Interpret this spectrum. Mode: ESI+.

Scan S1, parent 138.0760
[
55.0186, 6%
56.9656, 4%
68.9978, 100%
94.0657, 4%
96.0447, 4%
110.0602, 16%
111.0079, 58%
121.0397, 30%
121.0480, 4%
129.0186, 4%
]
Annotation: Formula: undetermined. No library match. Retention time: 1.3 min.

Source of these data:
Sample origin: Homo sapiens
Study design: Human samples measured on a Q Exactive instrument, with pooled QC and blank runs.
Method: Q Exactive
Project: data grenoble-08-06-2020-blabla
